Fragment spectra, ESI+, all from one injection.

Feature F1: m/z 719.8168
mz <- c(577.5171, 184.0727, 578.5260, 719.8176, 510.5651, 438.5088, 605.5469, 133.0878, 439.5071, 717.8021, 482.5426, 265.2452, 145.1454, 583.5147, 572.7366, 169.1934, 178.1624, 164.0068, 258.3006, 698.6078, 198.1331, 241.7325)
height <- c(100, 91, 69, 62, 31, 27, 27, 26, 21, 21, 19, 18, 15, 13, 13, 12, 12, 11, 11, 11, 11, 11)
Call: Fragments with one fitting formula: 145.1454 C6H17N4+. No formula scored well. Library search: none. Retention time: 10.3 min.

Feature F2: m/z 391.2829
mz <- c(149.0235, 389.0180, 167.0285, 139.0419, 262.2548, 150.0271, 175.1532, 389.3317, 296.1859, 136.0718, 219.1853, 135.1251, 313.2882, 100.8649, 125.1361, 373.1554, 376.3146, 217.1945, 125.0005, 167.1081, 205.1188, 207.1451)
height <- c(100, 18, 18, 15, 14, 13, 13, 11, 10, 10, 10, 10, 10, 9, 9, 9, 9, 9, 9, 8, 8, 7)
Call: C24H39O4+; most likely C24H38O4 as [M+H]+. No structure assigned. Much of the strong signal is not assigned to this ion. Retention time: 8.8 min.

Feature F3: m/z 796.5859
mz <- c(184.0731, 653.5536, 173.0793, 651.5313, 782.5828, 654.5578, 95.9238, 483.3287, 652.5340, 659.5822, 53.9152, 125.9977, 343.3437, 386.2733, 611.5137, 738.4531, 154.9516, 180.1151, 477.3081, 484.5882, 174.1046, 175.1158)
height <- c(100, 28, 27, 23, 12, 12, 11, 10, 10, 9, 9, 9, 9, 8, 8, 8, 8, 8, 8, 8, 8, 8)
ion <- c("C5H15NO4P+", "C43H73O4+", NA, NA, NA, NA, NA, NA, NA, NA, NA, NA, NA, NA, "C37H72O4P+", NA, NA, NA, NA, NA, NA, NA)
Call: Best ion formula, uncertain: C45H83NO8P+. Retention time: 8.9 min.

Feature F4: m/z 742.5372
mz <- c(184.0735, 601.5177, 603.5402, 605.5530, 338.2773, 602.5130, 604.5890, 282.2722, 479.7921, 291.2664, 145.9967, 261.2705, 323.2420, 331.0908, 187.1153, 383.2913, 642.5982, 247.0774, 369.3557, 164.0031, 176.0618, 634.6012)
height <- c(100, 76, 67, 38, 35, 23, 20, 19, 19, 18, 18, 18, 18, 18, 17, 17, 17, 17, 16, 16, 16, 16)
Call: Best ion formula, uncertain: C41H77NO8P+. Retention time: 7.1 min.

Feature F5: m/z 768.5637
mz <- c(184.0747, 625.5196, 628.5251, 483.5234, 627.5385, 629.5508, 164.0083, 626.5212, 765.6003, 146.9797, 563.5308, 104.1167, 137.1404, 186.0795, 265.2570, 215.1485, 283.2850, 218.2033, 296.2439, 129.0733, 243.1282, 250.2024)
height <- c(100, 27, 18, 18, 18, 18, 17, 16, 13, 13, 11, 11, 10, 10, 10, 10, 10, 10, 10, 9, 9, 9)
ion <- c("C12H10NO+", NA, NA, "C31H67N2O+", NA, NA, NA, NA, NA, NA, NA, NA, NA, NA, NA, NA, NA, NA, NA, NA, NA, NA)
Call: Best ion formula, uncertain: C42H79N3O7P+. A better scan would help confirm this. Retention time: 8.1 min.

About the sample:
Species named by the depositors: Pseudomonas aeruginosa group
Instrument: maXis
Sample metadata: setting: pH 5; material: sputum culture in artificial CF medium
Title: WinCF pH Experiments
Repository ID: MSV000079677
